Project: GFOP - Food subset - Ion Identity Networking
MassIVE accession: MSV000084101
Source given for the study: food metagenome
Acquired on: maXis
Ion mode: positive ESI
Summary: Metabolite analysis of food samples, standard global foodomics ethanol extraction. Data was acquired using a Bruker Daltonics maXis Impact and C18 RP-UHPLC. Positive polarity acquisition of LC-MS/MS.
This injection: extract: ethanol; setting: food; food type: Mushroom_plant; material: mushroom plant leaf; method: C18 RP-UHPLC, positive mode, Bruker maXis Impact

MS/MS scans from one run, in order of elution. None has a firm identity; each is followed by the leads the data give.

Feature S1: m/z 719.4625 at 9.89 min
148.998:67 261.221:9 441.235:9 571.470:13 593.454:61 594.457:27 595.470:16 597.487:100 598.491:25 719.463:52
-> Ion formula probably C39H69NaO8P+. Estimated probability 0.68.
Structure candidates for C39H69O8P [M+Na]+, most likely first: 30% CCC=CCC=CCC=CCCCCCCCC(=O)OC(COC(=O)CCCCCCCC=CCCCCCC)COP(=O)(O)OCC; 70% something else
Peak formulas, by exact mass: 719.463 C39H69NaO8P+ (precursor); 595.470 C37H64NaO4+; 571.470 C35H64NaO4+; 261.221 C18H29O+; 148.998 C2H7NaO4P+

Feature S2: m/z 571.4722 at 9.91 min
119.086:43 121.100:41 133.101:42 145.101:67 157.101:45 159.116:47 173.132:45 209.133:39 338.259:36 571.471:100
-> Fragments with one fitting formula: 159.116 C12H15+, 157.101 C12H13+, 145.101 C11H13+, 133.101 C10H13+.

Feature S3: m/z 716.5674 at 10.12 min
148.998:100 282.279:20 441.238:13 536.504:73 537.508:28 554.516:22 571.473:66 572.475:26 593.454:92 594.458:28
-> Ion formula probably C40H78NO9+. A better scan would help confirm this.

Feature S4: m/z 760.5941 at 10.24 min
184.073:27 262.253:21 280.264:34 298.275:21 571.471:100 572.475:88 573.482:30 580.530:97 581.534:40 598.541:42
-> Ion formula probably C42H82NO10+.

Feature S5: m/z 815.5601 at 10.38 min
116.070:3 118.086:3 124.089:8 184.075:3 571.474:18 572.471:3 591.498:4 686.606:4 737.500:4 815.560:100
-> Fragments with one fitting formula: 118.086 C5H12NO2+, 116.070 C5H10NO2+.

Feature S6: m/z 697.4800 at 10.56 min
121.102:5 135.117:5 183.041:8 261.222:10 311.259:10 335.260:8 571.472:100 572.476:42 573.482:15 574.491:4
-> [M+H]+ of C39H69O8P; a weak lead is CCC=CCC=CCC=CCCCCCCCC(=O)OC(COC(=O)CCCCCCCC=CCCCCCC)COP(=O)(O)OCC or something close to it. Estimated probability 0.53.
Structure candidates for C39H69O8P [M+H]+, most likely first: 22% CCC=CCC=CCC=CCCCCCCCC(=O)OC(COC(=O)CCCCCCCC=CCCCCCC)COP(=O)(O)OCC; 5% CCC=CCC=CCC=CCCCCCCCC(=O)OCC(COP(=O)(O)OCC)OC(=O)CCCCCCCC=CCCCCCC (in silico); 73% something else
Peak formulas, by exact mass: 571.472 C37H63O4+; 311.259 C19H35O3+; 261.222 C18H29O+; 183.041 C5H12O5P+; 135.117 C10H15+; 121.102 C9H13+

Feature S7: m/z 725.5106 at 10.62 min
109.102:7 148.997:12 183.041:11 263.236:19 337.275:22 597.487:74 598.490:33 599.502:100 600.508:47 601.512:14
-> C41H74O8P+; most likely C41H73O8P as [M+H]+. No structure assigned. Estimated probability 0.96.
Structure candidates for C41H73O8P [M+H]+, most likely first: 30% CCCCCC=CCC=CCCCCCCCC(=O)OCC(COP(=O)(O)OCC)OC(=O)CCCCCCCC=CCC=CCCCCC; 9% CCC=CCC=CCC=CCCCCCCCCCC(=O)OC(COC(=O)CCCCCCCC=CCCCCCC)COP(=O)(O)OCC; 61% something else
Peak formulas, by exact mass: 599.502 C39H67O4+; 597.487 C39H65O4+; 183.041 C5H12O5P+; 109.102 C8H13+

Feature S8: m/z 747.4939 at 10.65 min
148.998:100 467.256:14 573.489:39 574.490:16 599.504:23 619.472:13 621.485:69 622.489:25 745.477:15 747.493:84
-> [M+Na]+ of C41H73O8P; a weak lead is CCCCCC=CCC=CCCCCCCCC(=O)OCC(COP(=O)(O)OCC)OC(=O)CCCCCCCC=CCC=CCCCCC or something close to it. Likely class: Glycerophospholipids. Estimated probability 0.50.
Structure candidates for C41H73O8P [M+Na]+, most likely first: 50% CCCCCC=CCC=CCCCCCCCC(=O)OCC(COP(=O)(O)OCC)OC(=O)CCCCCCCC=CCC=CCCCCC; 7% CCCC=CCC=CCCCCCCCC(=O)OCC(COP(=O)(O)OCC)OC(=O)CCCCCCCCCC=CCC=CCCCCC; 3% CCCCC=CCC=CCCCCCCCC(=O)OCC(COP(=O)(O)OCC)OC(=O)CCCCCCCC=CCC=CCCCCCC; 40% something else
Peak formulas, by exact mass: 747.493 C41H73NaO8P+ (precursor); 599.504 C39H67O4+; 573.489 C37H65O4+; 467.256 C25H40O6P+; 148.998 C2H7NaO4P+

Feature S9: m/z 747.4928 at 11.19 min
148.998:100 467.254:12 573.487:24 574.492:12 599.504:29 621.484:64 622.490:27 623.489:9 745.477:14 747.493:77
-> [M+Na]+ of C41H73O8P; a weak lead is CCCCCC=CCC=CCCCCCCCC(=O)OCC(COP(=O)(O)OCC)OC(=O)CCCCCCCC=CCC=CCCCCC or something close to it. Likely class: Glycerophospholipids. Estimated probability 0.51.
Structure candidates for C41H73O8P [M+Na]+, most likely first: 51% CCCCCC=CCC=CCCCCCCCC(=O)OCC(COP(=O)(O)OCC)OC(=O)CCCCCCCC=CCC=CCCCCC; 7% CCCC=CCC=CCCCCCCCC(=O)OCC(COP(=O)(O)OCC)OC(=O)CCCCCCCCCC=CCC=CCCCCC; 3% CCCCC=CCC=CCCCCCCCC(=O)OCC(COP(=O)(O)OCC)OC(=O)CCCCCCCC=CCC=CCCCCCC; 39% something else
Peak formulas, by exact mass: 747.493 C41H73NaO8P+ (precursor); 599.504 C39H67O4+; 148.998 C2H7NaO4P+

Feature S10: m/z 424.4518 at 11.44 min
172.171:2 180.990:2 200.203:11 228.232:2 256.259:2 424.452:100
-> Ion formula C28H58NO+; adduct and structure open. A better scan would help confirm this.

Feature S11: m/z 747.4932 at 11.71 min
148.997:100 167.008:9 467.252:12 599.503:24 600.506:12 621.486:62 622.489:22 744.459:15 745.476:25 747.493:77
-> [M+Na]+ of C41H73O8P; a weak lead is CCCCCC=CCC=CCCCCCCCC(=O)OCC(COP(=O)(O)OCC)OC(=O)CCCCCCCC=CCC=CCCCCC or something close to it. Estimated probability 0.51.
Structure candidates for C41H73O8P [M+Na]+, most likely first: 51% CCCCCC=CCC=CCCCCCCCC(=O)OCC(COP(=O)(O)OCC)OC(=O)CCCCCCCC=CCC=CCCCCC; 7% CCCC=CCC=CCCCCCCCC(=O)OCC(COP(=O)(O)OCC)OC(=O)CCCCCCCCCC=CCC=CCCCCC; 3% CCCCC=CCC=CCCCCCCCC(=O)OCC(COP(=O)(O)OCC)OC(=O)CCCCCCCC=CCC=CCCCCCC; 39% something else
Peak formulas, by exact mass: 747.493 C41H73NaO8P+ (precursor); 599.503 C39H67O4+; 467.252 C23H41NaO6P+; 167.008 C2H9NaO5P+; 148.997 C2H7NaO4P+

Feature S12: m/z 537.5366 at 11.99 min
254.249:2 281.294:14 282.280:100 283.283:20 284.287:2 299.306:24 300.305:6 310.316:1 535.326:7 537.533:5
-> [M+H]+ of C34H68N2O2; a weak lead is N-[2-(hexadecanoylamino)ethyl]hexadecanamide, CCCCCCCCCCCCCCCC(=O)NCCNC(=O)CCCCCCCCCCCCCCC or something close to it. Estimated probability 0.64.
Structure candidates for C34H68N2O2 [M+H]+, most likely first: 64% N-[2-(hexadecanoylamino)ethyl]hexadecanamide, CCCCCCCCCCCCCCCC(=O)NCCNC(=O)CCCCCCCCCCCCCCC; 36% something else
Peak formulas, by exact mass: 537.533 C34H69N2O2+ (precursor); 299.306 C18H39N2O+; 282.280 C18H36NO+

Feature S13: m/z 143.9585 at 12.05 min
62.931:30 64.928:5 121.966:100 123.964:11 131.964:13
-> Reads as inorganic or metal-containing ion. Estimated probability 0.80.

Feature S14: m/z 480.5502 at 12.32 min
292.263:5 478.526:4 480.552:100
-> Ion formula C33H70N+; adduct and structure open. A better scan would help confirm this.

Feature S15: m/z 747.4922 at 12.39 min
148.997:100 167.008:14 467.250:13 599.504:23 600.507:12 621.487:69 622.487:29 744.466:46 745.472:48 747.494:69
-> C41H73NaO8P+; most likely C41H73O8P as [M+Na]+. No structure assigned. Estimated probability 0.96.
Structure candidates for C41H73O8P [M+Na]+, most likely first: 24% CCC=CCC=CCC=CCCCCCCCC(=O)OC(COC(=O)CCCCCCCC=CCCCCCCCC)COP(=O)(O)OCC; 7% CCCC=CCC=CCCCCCCCC(=O)OCC(COP(=O)(O)OCC)OC(=O)CCCCCCCCCC=CCC=CCCCCC; 69% something else
Peak formulas, by exact mass: 747.494 C41H73NaO8P+ (precursor); 599.504 C39H67O4+; 167.008 C2H9NaO5P+; 148.997 C2H7NaO4P+

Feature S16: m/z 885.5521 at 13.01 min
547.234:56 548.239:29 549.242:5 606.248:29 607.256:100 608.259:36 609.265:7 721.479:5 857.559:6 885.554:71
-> C55H73N4O6+; most likely C55H72N4O6 as [M+H]+. No structure assigned. Likely class: Tetrapyrroles and derivatives. Estimated probability 0.90.
Structure candidates for C55H72N4O6 [M+H]+, most likely first: 30% C=CC1=C(C)C2=NC1=CC1=NC(=C(CC)C1=CO)C=c1[nH]c3c(c1C)C(=O)C(C(=O)OC)C=3C1=NC(=C2)C(C)C1CCC(=O)OCC=C(C)CCCC(C)CCCC(C)CCCC(C)C; 7% C=CC1=C(C)C2=NC1=CC1=NC(=CC3=NC4=C(C5=NC(=C2)C(C)C5CCC(=O)OCC=C(C)CCCC(C)CCCC(C)CCCC(C)C)C(O)(C(=O)OC)C(=O)C4=C3C)C(CC)=C1C; 4% C=CC1=C2C=C3N=C(C=c4[nH]c5c(c4C)C(=O)C(C(=O)OC)C=5C4=NC(=CC(=N2)C1=CO)C(C)C4CCC(=O)OCC=C(C)CCCC(C)CCCC(C)CCCC(C)C)C(CC)=C3C; 59% something else
Peak formulas, by exact mass: 885.554 C55H73N4O6+ (precursor); 857.559 C54H73N4O5+ (loss of CO); 607.256 C35H35N4O6+; 606.248 C35H34N4O6+•; 547.234 C33H31N4O4+

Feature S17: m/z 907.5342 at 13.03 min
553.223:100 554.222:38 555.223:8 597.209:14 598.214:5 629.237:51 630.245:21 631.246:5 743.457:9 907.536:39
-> Ion formula probably C55H72N4NaO6+. Estimated probability 0.51.
Structure candidates for C55H72N4O6 [M+Na]+, most likely first: 12% Pheophytin-b, C=Cc1c(C)c2cc3nc(c4c5[nH]c(cc6nc(cc1[nH]2)C(C=O)=C6CC)c(C)c5C(=O)C4C(=O)OC)C(CCC(=O)OCC=C(C)CCCC(C)CCCC(C)CCCC(C)C)C3C; 88% something else
Peak formulas, by exact mass: 907.536 C55H72N4NaO6+ (precursor); 630.245 C35H35N4NaO6+•; 629.237 C35H34N4NaO6+; 597.209 C34H30N4NaO5+; 553.223 C35H29N4O3+

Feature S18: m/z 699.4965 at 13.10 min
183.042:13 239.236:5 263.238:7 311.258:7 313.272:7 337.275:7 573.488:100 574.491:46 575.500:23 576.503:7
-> C39H72O8P+; most likely C39H71O8P as [M+H]+. No structure assigned. Estimated probability 0.94.
Structure candidates for C39H71O8P [M+H]+, most likely first: 30% CCCCCC=CCC=CCCCCCCCC(=O)OC(COC(=O)CCCCCCCC=CCCCCCC)COP(=O)(O)OCC; 4% CCC=CCC=CCC=CCCCCCCCCCC(=O)OC(COC(=O)CCCCCCCCCCCCC)COP(=O)(O)OCC; 3% CCCC=CCC=CCCCCCCCC(=O)OC(COC(=O)CCCCCCCC=CCCCCCCCC)COP(=O)(O)OCC; 63% something else
Peak formulas, by exact mass: 573.488 C37H65O4+; 311.258 C19H35O3+; 239.236 C16H31O+; 183.042 C5H12O5P+

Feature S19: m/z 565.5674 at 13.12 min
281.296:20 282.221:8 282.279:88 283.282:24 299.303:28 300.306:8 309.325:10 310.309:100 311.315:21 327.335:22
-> Ion formula C36H73N2O2+; adduct and structure open.

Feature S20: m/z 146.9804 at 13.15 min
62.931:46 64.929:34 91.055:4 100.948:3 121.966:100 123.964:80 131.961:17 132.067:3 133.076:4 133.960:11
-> Reads as inorganic or metal-containing ion. Estimated probability 0.80.

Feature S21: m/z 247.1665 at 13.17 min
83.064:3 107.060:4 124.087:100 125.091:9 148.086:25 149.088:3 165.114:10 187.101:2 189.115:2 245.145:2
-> Ion formula probably C12H19N6+. Estimated probability 0.74.
Peak formulas, by exact mass: 165.114 C8H13N4+ (loss of C4H6N2); 148.086 C8H10N3+ (loss of C4H9N3); 124.087 C6H10N3+; 107.060 C6H7N2+

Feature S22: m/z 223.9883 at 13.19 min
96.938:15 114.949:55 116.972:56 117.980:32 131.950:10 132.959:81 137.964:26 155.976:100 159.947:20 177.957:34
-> Reads as inorganic or metal-containing ion. Estimated probability 0.80.

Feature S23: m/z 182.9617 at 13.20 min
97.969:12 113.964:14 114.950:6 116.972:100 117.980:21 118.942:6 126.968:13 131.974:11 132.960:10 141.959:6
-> Reads as inorganic or metal-containing ion. Estimated probability 0.80.

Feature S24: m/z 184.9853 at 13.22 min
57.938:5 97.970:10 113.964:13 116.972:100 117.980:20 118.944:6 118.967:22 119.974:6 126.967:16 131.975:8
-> Reads as inorganic or metal-containing ion. Estimated probability 0.80.

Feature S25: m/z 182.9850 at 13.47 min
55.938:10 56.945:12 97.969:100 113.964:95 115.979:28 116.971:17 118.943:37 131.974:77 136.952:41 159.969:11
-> Reads as inorganic or metal-containing ion. Estimated probability 0.80.

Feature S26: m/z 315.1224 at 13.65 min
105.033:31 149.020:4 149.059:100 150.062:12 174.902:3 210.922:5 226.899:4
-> [M+H]+ of C18H18O5; probably Diethylene glycol dibenzoate, O=C(OCCOCCOC(=O)c1ccccc1)c1ccccc1 or a near isomer. Estimated probability 0.89.
Structure candidates for C18H18O5 [M+H]+, most likely first: 42% Diethylene glycol dibenzoate, O=C(OCCOCCOC(=O)c1ccccc1)c1ccccc1; 58% something else
Peak formulas, by exact mass: 149.059 C9H9O2+; 105.033 C7H5O+
